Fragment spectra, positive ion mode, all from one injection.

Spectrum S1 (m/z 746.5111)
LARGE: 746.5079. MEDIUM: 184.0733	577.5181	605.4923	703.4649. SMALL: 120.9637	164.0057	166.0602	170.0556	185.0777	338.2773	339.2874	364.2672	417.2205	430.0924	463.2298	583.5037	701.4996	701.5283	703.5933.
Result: Best ion formula, uncertain: C41H74NNaO7P+. Likely class: Glycerophospholipids. Observed at 399 s.
Peak formulas, by exact mass: 746.5079 = precursor; 703.4649 = C39H69NaO7P+ (C2H5N lost); 417.2205 = C22H35NaO4P+

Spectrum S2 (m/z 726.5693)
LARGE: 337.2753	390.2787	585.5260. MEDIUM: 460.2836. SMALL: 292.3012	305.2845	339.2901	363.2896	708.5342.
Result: Candidate ion formulas, none certain: C45H76NO6+ (score 0.19, explains 100%). Observed at 406 s.

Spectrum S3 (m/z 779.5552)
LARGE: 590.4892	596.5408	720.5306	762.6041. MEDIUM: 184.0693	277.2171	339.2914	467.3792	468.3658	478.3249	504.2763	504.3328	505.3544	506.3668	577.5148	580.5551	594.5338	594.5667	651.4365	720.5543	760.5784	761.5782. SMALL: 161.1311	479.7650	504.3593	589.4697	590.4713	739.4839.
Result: Best ion formula, uncertain: C40H80N2O10P+. Observed at 396 s.
Peak formulas, by exact mass: 720.5543 = C39H79NO8P+ (CHNO2 lost); 590.4892 = C33H69NO5P+ (C7H11NO5 lost); 504.3328 = C22H51NO9P+; 277.2171 = C18H29O2+

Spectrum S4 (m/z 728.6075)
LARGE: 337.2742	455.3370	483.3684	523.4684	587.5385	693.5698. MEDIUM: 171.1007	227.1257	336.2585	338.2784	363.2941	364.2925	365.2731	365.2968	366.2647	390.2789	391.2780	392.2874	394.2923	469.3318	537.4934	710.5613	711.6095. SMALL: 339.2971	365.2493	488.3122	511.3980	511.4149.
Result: C42H82NO8+; most likely C42H78O8 as [M+NH4]+. No structure assigned. Observed at 419 s.
Peak formulas, by exact mass: 693.5698 = C42H77O7+ (H2O + NH3 lost); 587.5385 = C39H71O3+ (C3H11NO5 lost); 511.3980 = C30H55O6+; 483.3684 = C28H51O6+; 455.3370 = C26H47O6+; 390.2789 = C27H36NO+; 366.2647 = C21H36NO4+; 365.2493 = C25H33O2+; 363.2941 = C26H37N+•; 337.2742 = C21H37O3+

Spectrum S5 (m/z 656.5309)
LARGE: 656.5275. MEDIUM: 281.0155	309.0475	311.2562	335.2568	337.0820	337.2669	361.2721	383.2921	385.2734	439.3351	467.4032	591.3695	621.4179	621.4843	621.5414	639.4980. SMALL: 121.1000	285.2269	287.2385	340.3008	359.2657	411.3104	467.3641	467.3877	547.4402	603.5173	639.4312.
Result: Best ion formula, uncertain: C34H74NO10+. This spectrum alone may not be enough to confirm it. Observed at 411 s.

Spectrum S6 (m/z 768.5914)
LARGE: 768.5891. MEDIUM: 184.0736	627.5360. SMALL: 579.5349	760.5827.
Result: C44H83NO7P+; most likely C44H82NO7P as [M+H]+. No structure assigned. Observed at 396 s.
Peak formulas, by exact mass: 768.5891 = precursor; 627.5360 = C41H71O4+ (C3H12NO3P lost); 579.5349 = C37H71O4+ (C7H12NO3P lost); 184.0736 = C5H15NO4P+

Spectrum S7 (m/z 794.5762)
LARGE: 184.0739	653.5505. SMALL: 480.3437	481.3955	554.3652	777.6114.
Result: Best ion formula, uncertain: C45H81NO8P+. Observed at 412 s.

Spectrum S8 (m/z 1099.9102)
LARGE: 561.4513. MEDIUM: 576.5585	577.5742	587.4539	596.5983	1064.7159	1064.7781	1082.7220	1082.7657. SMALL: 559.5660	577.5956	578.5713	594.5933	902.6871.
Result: Best ion formula, uncertain: C66H124NaO10+. Another ion of the same compound would help confirm this. Much of the strong signal is not assigned to this ion. Observed at 415 s.

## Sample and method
Run type: pooled QC
Method: positive ion mode
Study: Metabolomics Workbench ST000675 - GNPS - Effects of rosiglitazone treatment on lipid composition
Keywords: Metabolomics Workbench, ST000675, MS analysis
